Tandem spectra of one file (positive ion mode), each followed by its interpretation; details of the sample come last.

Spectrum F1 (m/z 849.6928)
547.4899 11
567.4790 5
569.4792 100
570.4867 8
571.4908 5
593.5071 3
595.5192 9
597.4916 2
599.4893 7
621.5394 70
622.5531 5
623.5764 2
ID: Tentative composition C53H94NaO6+. RT = 1606 s.
Peaks:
  567.4790 C38H63O3+
  569.4792 C34H65O6+
  571.4908 C34H67O6+

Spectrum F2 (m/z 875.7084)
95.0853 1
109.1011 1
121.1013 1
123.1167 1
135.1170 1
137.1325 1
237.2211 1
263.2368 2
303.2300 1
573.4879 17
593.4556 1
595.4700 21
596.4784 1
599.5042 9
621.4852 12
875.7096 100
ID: Tentative composition C55H96NaO6+. RT = 1606 s.
Peaks:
  95.0853 C7H11+
  237.2211 C16H29O+
  263.2368 C18H31O+
  303.2300 C18H32NaO2+
  573.4879 C37H65O4+
  599.5042 C39H67O4+
  875.7096 precursor

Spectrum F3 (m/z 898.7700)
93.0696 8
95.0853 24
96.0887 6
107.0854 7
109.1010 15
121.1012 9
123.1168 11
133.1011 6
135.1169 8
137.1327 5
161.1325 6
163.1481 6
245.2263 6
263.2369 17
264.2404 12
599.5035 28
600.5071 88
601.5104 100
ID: Low-mass fragments fit 163.1481 C12H19+, 161.1325 C12H17+, 137.1327 C10H17+, 135.1169 C10H15+, 133.1011 C10H13+, 123.1168 C9H15+, 121.1012 C9H13+, 109.1010 C8H13+, 107.0854 C8H11+, 95.0853 C7H11+, 93.0696 C7H9+. RT = 1610 s

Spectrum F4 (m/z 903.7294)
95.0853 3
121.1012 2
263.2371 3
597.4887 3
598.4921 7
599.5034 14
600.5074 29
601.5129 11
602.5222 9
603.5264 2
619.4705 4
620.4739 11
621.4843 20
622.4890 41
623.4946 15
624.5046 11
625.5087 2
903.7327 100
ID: Low-mass fragments fit 121.1012 C9H13+, 95.0853 C7H11+. RT = 1613 s

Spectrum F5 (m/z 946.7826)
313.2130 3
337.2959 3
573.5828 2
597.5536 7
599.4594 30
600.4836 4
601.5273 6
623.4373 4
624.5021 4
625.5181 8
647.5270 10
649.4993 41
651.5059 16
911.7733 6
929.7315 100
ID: Tentative composition C61H104NO6+. Much of the strong signal is not assigned to this ion. RT = 1604 s

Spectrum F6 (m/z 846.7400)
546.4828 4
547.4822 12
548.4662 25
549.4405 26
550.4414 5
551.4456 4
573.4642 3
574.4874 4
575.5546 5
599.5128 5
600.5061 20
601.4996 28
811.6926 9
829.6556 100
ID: Tentative composition C53H98NO6+. What was isolated is the M+2 isotope of that ion. RT = 1607 s

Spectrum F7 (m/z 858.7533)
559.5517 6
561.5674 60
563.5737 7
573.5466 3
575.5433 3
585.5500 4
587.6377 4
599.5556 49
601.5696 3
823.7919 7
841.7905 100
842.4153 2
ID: The ion is C54H100NO6+. A better scan would help confirm this. RT = 1621 s

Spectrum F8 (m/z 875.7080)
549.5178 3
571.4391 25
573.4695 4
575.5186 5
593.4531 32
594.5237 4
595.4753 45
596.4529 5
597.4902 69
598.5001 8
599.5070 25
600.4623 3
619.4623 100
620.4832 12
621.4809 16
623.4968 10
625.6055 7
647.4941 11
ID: The ion is C55H96NaO6+. A better scan would help confirm this. RT = 1624 s

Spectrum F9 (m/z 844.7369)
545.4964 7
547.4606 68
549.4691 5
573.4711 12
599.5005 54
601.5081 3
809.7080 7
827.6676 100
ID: The ion is C53H98NO6+. RT = 1603 s

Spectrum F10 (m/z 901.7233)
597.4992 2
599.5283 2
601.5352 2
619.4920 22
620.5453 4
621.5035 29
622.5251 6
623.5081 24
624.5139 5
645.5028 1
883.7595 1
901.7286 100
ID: C57H98NaO6+; most likely C57H98O6 as [M+Na]+. No structure assigned. Likely class: Glycerolipids. A better scan would help confirm this. RT = 1619 s.
Peaks:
  597.4992 C41H66NaO+
  601.5352 C43H69O+
  621.5035 C36H70NaO6+
  901.7286 precursor

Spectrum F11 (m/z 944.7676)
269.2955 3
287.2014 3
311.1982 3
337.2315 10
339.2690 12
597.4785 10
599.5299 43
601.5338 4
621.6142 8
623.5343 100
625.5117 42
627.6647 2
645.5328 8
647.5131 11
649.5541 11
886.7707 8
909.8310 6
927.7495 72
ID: Tentative composition C61H102NO6+. A better scan would help confirm this. RT = 1599 s

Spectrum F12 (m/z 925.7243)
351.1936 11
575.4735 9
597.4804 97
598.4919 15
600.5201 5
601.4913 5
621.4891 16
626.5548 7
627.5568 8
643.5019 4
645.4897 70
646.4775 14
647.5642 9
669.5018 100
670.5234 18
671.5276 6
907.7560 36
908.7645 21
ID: Tentative composition C59H98NaO6+. A better scan would help confirm this. RT = 1618 s

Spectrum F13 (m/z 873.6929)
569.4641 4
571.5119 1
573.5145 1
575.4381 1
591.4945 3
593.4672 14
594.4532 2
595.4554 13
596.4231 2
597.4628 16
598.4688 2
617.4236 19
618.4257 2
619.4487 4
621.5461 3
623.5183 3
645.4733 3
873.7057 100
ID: The ion is C55H94NaO6+. A better scan would help confirm this. RT = 1595 s

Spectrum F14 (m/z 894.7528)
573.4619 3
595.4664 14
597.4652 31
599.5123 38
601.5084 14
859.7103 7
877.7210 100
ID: The ion is C57H100NO6+. RT = 1594 s

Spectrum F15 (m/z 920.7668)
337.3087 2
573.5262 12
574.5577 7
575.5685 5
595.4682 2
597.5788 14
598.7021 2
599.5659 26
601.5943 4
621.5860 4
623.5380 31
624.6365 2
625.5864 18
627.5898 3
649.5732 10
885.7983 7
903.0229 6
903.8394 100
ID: Tentative composition C59H102NO6+. RT = 1596 s

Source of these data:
Organism: Homo sapiens
Instrument: LTQ Velos ETD
Sample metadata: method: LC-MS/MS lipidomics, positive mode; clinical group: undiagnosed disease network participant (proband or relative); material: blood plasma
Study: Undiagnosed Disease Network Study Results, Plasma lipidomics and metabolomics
